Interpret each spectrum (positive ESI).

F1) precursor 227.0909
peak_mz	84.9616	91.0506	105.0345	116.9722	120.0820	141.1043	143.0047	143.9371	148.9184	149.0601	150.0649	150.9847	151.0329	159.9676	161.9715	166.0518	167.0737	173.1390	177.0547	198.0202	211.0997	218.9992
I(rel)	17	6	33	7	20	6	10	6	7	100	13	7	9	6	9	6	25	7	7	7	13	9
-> Fragments with one fitting formula: 120.0820 C8H10N+. RT 1.0 min.

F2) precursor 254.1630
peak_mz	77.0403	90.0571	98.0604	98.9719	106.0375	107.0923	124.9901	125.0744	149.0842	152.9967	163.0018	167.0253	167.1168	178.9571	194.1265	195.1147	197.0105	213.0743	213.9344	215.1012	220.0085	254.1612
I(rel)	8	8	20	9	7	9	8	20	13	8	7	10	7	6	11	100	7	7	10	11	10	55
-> Tentative composition C10H24NO6+. This spectrum alone may not be enough to confirm it. Much of the strong signal is not assigned to this ion. RT 1.5 min.

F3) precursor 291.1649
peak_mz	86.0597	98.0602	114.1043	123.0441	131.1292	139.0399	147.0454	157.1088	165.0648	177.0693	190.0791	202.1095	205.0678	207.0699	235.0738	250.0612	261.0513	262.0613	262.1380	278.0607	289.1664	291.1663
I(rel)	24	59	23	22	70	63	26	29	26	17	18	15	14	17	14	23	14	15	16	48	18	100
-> Fragments with one fitting formula: 131.1292 C5H15N4+, 86.0597 C4H8NO+. RT 2.7 min.

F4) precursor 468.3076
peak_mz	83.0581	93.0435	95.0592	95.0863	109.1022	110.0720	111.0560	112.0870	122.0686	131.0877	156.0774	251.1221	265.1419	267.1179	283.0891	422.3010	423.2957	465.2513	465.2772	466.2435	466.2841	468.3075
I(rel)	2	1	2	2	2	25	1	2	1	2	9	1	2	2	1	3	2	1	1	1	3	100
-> Tentative composition C24H42N3O6+. Estimated probability 0.59. RT 3.0 min.
Ranked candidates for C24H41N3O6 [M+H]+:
  CCCCCCCCC1OOC(CCCCCCCC(=O)NC(Cc2cnc[nH]2)C(=O)O)O1 (in silico) (0.11)
  something else (0.89)
Fragment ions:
  95.0863: C7H11+
  109.1022: C8H13+
  110.0720: C5H8N3+
  111.0560: C5H7N2O+
  112.0870: C5H10N3+
  156.0774: C6H10N3O2+
  265.1419: C10H21N2O6+
  422.3010: C23H40N3O4+
  468.3075: C24H42N3O6+ (precursor)

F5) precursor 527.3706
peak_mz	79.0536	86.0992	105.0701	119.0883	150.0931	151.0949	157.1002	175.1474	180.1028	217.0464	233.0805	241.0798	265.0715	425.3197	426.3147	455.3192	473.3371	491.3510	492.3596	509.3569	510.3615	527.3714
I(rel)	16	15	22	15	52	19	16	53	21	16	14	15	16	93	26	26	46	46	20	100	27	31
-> Tentative composition C28H51N2O7+. Estimated probability 0.59. RT 3.7 min.
Fragment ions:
  79.0536: C6H7+
  105.0701: C8H9+
  150.0931: C9H12NO+
  180.1028: C10H14NO2+
  217.0464: C7H9N2O6+
  233.0805: C13H13O4+
  265.0715: C13H13O6+
  425.3197: C27H41N2O2+
  491.3510: C28H47N2O5+
  509.3569: C28H49N2O6+
  527.3714: C28H51N2O7+ (precursor)

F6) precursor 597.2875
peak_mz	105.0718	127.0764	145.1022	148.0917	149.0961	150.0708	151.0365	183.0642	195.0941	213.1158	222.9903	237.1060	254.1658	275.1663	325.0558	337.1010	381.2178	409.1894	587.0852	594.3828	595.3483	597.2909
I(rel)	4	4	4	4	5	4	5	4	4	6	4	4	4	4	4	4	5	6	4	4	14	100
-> The ion is C28H46NaO12+. This ion alone may not settle the call. RT 4.1 min.

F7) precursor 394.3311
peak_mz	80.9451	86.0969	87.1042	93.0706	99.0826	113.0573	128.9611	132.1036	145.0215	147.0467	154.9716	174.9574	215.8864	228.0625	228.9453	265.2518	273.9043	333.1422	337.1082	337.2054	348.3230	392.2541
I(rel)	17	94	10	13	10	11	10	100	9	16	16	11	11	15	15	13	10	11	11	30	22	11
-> Ion C24H44NO3+, likely [M+H]+ of C24H43NO3; structure open. Estimated probability 0.84. RT 6.8 min.
Fragment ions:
  86.0969: C5H12N+
  93.0706: C7H9+
  132.1036: C6H14NO2+
  265.2518: C18H33O+

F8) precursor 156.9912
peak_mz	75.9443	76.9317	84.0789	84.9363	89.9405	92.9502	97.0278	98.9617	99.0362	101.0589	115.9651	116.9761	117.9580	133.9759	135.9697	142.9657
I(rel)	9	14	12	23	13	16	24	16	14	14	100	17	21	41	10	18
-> Reads as inorganic or metal-containing ion. Estimated probability 0.80. RT 7.6 min.

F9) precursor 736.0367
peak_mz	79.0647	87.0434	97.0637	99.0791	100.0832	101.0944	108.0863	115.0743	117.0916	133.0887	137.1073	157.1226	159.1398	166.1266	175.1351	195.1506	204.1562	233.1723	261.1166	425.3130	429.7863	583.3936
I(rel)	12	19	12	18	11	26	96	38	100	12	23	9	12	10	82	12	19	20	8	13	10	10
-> Fragments with one fitting formula: 159.1398 C9H19O2+, 87.0434 C4H7O2+. RT 8.3 min.

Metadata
Species: Homo sapiens
Instrument: maXis
Treatment: antibiotic use within <1 month
Extract: 90% EtOH
Material: stool
Clinical group: born by C-section
Project: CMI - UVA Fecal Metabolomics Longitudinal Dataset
